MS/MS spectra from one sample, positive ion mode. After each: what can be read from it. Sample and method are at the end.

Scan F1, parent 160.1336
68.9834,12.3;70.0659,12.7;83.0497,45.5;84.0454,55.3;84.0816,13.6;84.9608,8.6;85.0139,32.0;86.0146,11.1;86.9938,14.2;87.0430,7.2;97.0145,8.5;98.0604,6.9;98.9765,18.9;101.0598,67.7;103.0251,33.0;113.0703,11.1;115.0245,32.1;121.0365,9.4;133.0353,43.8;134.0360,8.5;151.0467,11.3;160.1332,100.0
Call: Ion formula C8H18NO2+; adduct and structure open. tR 0.3 min.

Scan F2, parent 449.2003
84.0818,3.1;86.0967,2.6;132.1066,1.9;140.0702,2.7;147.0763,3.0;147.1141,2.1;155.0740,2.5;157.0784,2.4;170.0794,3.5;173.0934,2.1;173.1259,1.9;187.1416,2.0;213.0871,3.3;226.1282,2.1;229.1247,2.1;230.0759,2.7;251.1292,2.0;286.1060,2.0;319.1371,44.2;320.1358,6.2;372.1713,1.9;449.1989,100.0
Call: Fragments with one fitting formula: 86.0967 C5H12N+, 84.0818 C5H10N+. tR 0.8 min.

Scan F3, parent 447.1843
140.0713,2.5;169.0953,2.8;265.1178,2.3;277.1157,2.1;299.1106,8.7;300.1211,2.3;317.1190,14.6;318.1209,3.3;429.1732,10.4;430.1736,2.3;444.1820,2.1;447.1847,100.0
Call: Candidate ion formulas, none certain: C19H28N4NaO7+, score 0.21; C21H27N4O7+, score 0.09. Mass differences fit H2O to 429.1732. tR 1.5 min.

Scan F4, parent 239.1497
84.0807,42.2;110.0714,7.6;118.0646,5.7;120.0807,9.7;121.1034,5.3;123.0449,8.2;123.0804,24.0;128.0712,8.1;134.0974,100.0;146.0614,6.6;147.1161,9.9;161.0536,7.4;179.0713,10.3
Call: Candidate ion formulas, none certain: C11H19N4O2+, score 0.17. Fragments with one fitting formula: 84.0807 C5H10N+. tR 2.3 min.

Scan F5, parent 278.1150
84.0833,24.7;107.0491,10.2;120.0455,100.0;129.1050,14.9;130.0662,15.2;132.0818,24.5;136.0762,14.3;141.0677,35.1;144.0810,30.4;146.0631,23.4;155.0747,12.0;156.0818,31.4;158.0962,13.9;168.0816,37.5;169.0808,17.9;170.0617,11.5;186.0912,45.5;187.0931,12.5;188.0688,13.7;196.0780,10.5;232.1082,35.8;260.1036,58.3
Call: Candidate ion formulas, none certain: C13H16N3O4+, score 0.27. Mass differences fit H2O to 260.1036, CH2O2 to 232.1082. tR 2.5 min.

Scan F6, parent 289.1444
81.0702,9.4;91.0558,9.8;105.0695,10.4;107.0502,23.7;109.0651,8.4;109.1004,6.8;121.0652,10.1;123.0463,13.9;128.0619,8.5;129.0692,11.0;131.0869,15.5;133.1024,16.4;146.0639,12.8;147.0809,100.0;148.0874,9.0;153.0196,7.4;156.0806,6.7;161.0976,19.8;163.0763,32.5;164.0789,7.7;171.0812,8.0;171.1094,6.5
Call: Ion C17H21O4+, likely [M+H]+ of C17H20O4; structure open. Confidence 0.80. tR 3.9 min.
Annotated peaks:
  171.0812 C12H11O+
  163.0763 C10H11O2+
  161.0976 C11H13O+
  153.0196 C7H5O4+
  147.0809 C10H11O+
  133.1024 C10H13+
  131.0869 C10H11+
  129.0692 C10H9+
  121.0652 C8H9O+
  109.1004 C8H13+
  109.0651 C7H9O+
  107.0502 C7H7O+
  105.0695 C8H9+
  91.0558 C7H7+
  81.0702 C6H9+

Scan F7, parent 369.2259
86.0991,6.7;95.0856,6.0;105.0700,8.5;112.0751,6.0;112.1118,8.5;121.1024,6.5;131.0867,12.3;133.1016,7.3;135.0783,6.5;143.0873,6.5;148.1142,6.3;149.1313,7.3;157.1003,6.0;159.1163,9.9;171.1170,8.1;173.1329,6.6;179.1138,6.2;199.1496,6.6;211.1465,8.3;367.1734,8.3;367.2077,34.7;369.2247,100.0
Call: Fragments with one fitting formula: 133.1016 C10H13+, 121.1024 C9H13+, 112.1118 C7H14N+. tR 4.1 min.

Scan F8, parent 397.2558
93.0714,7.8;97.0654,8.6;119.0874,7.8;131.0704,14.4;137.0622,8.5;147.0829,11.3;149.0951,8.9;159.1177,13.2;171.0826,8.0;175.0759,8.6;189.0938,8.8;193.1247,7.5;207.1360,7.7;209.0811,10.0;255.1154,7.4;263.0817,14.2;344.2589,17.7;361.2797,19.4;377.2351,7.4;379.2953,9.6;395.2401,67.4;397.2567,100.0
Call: Mass differences fit HCl to 361.2797. Fragments with one fitting formula: 93.0714 C7H9+. tR 4.3 min.

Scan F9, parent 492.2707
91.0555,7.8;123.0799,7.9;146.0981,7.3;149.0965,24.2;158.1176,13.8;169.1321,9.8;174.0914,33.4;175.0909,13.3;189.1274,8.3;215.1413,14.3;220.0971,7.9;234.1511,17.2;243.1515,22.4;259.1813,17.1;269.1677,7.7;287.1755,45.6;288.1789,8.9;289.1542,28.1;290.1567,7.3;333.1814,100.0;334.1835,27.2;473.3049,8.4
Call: Unknown. tR 5.1 min.

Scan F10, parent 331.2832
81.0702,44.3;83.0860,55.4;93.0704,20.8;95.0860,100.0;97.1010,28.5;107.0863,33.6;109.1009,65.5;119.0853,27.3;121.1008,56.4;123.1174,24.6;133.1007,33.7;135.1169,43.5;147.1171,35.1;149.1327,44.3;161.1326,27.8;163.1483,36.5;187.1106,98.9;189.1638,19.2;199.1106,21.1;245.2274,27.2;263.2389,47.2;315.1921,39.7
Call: Tentative composition C19H39O4+. Confidence 0.57. tR 6.3 min.
Candidates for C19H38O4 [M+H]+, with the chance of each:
  methyl 10,18-dihydroxyoctadecanoate, COC(=O)CCCCCCCCC(O)CCCCCCCCO, p=0.05
  methyl 9,18-dihydroxyoctadecanoate, COC(=O)CCCCCCCC(O)CCCCCCCCCO, p=0.04
  methyl 9,10-dihydroxyoctadecanoate, CCCCCCCCC(O)C(O)CCCCCCCC(=O)OC, p=0.04
  not listed, p=0.87
Annotated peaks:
  263.2389 C18H31O+
  245.2274 C18H29+
  163.1483 C12H19+
  161.1326 C12H17+
  149.1327 C11H17+
  147.1171 C11H15+
  135.1169 C10H15+
  133.1007 C10H13+
  123.1174 C9H15+
  121.1008 C9H13+
  119.0853 C9H11+
  109.1009 C8H13+
  107.0863 C8H11+
  97.1010 C7H13+
  95.0860 C7H11+
  93.0704 C7H9+
  83.0860 C6H11+
  81.0702 C6H9+

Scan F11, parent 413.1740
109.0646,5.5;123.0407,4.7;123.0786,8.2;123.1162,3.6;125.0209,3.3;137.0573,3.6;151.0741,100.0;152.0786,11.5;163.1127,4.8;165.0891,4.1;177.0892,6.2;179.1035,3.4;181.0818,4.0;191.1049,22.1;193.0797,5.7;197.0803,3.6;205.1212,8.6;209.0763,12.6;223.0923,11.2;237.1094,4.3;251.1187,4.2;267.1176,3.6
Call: Candidate ion formulas, none certain: C19H29N2O6S+, score 0.12. tR 8.6 min.

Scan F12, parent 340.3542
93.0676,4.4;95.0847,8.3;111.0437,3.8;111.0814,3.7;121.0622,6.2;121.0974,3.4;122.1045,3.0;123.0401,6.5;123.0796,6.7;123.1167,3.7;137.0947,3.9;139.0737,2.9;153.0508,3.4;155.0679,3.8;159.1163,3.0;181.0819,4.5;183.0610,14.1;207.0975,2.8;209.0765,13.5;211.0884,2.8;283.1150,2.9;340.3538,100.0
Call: Not annotated. tR 9.8 min.

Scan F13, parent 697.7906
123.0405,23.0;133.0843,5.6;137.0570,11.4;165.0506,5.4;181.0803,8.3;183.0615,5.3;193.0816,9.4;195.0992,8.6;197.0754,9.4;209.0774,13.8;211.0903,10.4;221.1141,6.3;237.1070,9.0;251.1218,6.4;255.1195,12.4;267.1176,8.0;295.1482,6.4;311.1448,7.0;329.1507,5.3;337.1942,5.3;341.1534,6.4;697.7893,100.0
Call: Unassigned. tR 9.8 min.

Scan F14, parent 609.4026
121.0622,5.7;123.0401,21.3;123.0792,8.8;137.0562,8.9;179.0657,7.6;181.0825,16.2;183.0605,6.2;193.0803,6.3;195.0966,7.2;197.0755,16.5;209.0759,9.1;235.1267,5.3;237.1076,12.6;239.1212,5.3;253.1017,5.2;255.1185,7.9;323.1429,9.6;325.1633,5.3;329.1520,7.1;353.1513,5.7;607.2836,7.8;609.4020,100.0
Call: Unassigned. tR 10.0 min.

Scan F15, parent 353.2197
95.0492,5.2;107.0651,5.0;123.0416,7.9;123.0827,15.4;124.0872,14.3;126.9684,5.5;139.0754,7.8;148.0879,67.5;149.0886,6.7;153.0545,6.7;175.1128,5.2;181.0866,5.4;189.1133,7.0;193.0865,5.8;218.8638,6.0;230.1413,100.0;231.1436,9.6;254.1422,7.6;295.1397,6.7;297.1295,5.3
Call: Tentative composition C18H25N8+. Confidence 0.64. tR 12.2 min.
Annotated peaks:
  295.1397 C14H15N8+
  254.1422 C14H16N5+
  230.1413 C12H16N5+
  189.1133 C10H13N4+
  148.0879 C8H10N3+
  124.0872 C6H10N3+

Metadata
Source: Mus musculus
Acquired on: maXis
Study design: Fecal metabolomics of mice to study how APE1 protects the digestive tract from DNA damage initiated by bacterial infection. Mouse groups (wild type, heterozygous, and other genotypes) were sampled at several weeks.
Preparation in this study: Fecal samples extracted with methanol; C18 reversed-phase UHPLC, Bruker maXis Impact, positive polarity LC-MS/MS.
Material: feces
Method: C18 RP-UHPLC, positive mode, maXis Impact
Extract: methanol
Title: SEED Mouse Fecal
MassIVE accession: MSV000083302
